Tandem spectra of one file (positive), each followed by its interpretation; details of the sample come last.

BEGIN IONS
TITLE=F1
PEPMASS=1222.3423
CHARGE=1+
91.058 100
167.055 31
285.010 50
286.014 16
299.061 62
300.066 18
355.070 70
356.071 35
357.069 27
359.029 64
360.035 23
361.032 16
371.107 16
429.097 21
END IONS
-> Reads as siloxane background ion. Eluted at 403 s.

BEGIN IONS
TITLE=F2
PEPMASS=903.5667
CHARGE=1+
95.086 15 C7H11+
165.092 13 C10H13O2+
503.244 39
521.264 29 C30H37N2O6+
537.261 29 C30H37N2O7+
538.259 31
547.246 25
565.246 37 C33H33N4O5+
607.255 100 C35H35N4O6+
608.257 49
625.268 74 C35H37N4O7+
626.270 32
886.577 23
903.577 31
END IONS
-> Tentative composition C55H75N4O7+. Class: Tetrapyrroles and derivatives. Eluted at 403 s.

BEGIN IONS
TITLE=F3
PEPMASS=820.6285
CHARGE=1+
80.055 2
81.071 1 C6H9+
87.045 1 C4H7O2+
89.061 2
102.068 3
117.091 3 C6H13O2+
124.082 3
133.088 2
134.984 1
146.096 3 C10H12N+
168.109 2
190.122 1 C12H16NO+
482.308 4 C24H45NNaO7+
820.628 100 precursor
END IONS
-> Likely the lipid HexCer 40:2;O3 (C46H87NO9, [M+Na]+). This ion alone may not settle the call. Eluted at 404 s.

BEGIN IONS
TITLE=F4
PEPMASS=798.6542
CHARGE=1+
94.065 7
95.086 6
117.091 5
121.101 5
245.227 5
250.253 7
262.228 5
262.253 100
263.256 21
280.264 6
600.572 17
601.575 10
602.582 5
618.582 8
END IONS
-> By mass alone: 121.101 C9H13+, 95.086 C7H11+, 94.065 C6H8N+. Eluted at 404 s.

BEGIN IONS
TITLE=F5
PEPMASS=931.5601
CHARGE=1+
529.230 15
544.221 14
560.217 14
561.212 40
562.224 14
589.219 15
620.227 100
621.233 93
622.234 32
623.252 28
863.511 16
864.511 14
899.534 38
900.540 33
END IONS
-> Precursor loses CH4O to 899.534. Eluted at 404 s.

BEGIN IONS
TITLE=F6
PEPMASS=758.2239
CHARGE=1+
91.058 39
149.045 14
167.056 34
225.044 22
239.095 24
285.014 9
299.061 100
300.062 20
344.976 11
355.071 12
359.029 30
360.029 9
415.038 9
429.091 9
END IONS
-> Reads as siloxane background ion. Eluted at 404 s.

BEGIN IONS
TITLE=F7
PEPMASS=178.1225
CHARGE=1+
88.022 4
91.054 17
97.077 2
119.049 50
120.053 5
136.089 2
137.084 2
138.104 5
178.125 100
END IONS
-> Precursor loses C3H9N to 119.049. Formula candidates: C11H16NO+ (50% of fragment height). The first would be C11H15NO as [M+H]+. Under C11H16NO+: main product ions: 119.049 C8H7O+, 91.054 C7H7+. Eluted at 406 s.

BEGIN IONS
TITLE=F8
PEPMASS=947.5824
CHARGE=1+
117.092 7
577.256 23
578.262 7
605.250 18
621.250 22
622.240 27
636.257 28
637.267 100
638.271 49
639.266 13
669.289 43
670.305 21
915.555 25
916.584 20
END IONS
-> Precursor loses CH4O to 915.555. By mass alone: 117.092 C6H13O2+. Eluted at 406 s.

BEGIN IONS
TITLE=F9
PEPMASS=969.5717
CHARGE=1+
523.161 42
524.171 24
555.200 89
556.192 58 C30H31NNaO8+
568.220 40 C34H31N3NaO4+
569.216 13
583.235 61
584.246 35 C38H34NO5+
586.210 24
587.221 12 C36H31N2O6+
627.213 100 C36H32N2NaO7+
628.214 68
659.237 59 C37H36N2NaO8+
660.258 40
END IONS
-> Tentative composition C57H78N4NaO8+. This ion alone may not settle the call. Eluted at 407 s.

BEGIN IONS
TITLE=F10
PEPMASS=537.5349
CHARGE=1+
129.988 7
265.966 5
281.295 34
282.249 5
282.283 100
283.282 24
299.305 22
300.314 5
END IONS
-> Tentative composition C34H69N2O2+. This scan alone may not settle the call. Some main peaks are unassigned, so the spectrum may be mixed. Eluted at 407 s.

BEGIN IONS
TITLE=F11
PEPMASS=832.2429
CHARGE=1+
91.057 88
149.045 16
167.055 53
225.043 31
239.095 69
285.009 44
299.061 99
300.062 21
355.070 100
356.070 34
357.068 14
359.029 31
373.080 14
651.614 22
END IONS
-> Reads as siloxane background ion. Eluted at 407 s.

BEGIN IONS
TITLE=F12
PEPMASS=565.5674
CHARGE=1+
90.978 10
158.966 9
226.952 17
281.295 30 C18H37N2+
282.278 100 C18H36NO+
283.282 25
299.305 19 C18H39N2O+
300.314 6
309.326 32 C20H41N2+
310.277 5
310.315 92
311.313 22
327.337 20 C20H43N2O+
565.564 14 precursor
END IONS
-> Likely N-[2-(hexadecanoylamino)ethyl]octadecanamide, CCCCCCCCCCCCCCCCCC(=O)NCCNC(=O)CCCCCCCCCCCCCCC or a close isomer (C36H72N2O2, [M+H]+). This scan alone may not settle the call. Eluted at 409 s.
Ranked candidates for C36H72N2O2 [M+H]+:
  71% N-[2-(hexadecanoylamino)ethyl]octadecanamide, CCCCCCCCCCCCCCCCCC(=O)NCCNC(=O)CCCCCCCCCCCCCCC
  29% other

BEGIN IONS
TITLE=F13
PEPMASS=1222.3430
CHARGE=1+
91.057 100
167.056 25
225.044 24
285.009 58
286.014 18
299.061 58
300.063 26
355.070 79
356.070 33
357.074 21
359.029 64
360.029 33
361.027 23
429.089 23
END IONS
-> Reads as siloxane background ion. Eluted at 409 s.

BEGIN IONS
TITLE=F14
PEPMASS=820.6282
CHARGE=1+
80.055 2
87.045 2 C4H7O2+
89.061 2
102.069 3
117.091 3 C6H13O2+
124.082 2
133.088 2
168.108 1
175.135 1 C12H17N+•
185.043 1 C6H10NaO5+
190.123 1 C12H16NO+
404.355 1 C26H46NO2+
482.310 4
820.628 100 precursor
END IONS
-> Likely the lipid HexCer 40:2;O3 (C46H87NO9, [M+Na]+). This ion alone may not settle the call. Eluted at 410 s.

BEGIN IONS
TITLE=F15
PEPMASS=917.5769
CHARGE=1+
493.270 5 C29H37N2O5+
537.262 5
547.245 5 C31H35N2O7+
551.265 100 C33H35N4O4+
552.271 61 C30H38N3O7+
553.273 13
565.253 5
579.268 4
597.247 5
607.266 7 C38H39O7+
639.287 17
640.287 10 C36H40N4O7+•
641.266 8
917.579 11 precursor
END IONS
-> Tentative composition C56H77N4O7+. Eluted at 412 s.
Ranked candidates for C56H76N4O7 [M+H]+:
  16% C=Cc1c(C)c2cc3nc(c4c5nc(cc6[nH]c(cc1[nH]2)c(C)c6CC)C(C)=C5C(=O)OC4(OC)C(=O)OC)C(CCC(=O)OCC=C(C)CCCC(C)CCCC(C)CCCC(C)C)C3C
  6% C=Cc1c2[nH]c(c1C)C=C1N=C(C(=C(O)C(=O)OC)C3=NC(=CC4=NC(=C2)C(C)=C4CC)C(C)=C3C(=O)OC)C(CCC(=O)OCC=C(C)CCCC(C)CCCC(C)CCCC(C)C)C1C
  78% other

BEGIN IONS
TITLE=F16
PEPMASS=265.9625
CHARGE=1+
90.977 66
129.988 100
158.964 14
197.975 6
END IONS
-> Reads as inorganic or metal-containing ion. Eluted at 413 s.

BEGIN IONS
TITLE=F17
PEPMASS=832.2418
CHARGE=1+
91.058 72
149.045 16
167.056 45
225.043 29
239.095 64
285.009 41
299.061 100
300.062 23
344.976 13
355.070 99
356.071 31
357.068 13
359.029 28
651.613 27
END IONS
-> Reads as siloxane background ion. Eluted at 414 s.

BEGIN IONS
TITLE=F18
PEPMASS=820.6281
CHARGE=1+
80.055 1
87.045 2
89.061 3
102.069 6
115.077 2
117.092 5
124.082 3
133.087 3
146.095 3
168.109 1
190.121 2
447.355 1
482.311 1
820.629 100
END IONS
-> Tentative composition C46H87NNaO9+. This ion alone may not settle the call. Eluted at 416 s.

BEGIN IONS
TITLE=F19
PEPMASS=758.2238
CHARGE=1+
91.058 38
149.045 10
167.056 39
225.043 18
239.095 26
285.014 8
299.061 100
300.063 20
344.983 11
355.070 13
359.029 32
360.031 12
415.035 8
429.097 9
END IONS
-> Reads as siloxane background ion. Eluted at 417 s.

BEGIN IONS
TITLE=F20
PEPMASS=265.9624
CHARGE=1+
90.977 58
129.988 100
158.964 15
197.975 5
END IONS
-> Reads as inorganic or metal-containing ion. Eluted at 419 s.

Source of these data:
Species: Zea mays with Bacillus subtilis
Acquired on: Q-Exactive
Preparation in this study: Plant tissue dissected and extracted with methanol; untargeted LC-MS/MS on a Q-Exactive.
Extract: methanol
Treatment: Bacillus subtilis inoculation
Material: corn plant tissue
Dataset: Corn-Bacillus Interaction V
Keywords: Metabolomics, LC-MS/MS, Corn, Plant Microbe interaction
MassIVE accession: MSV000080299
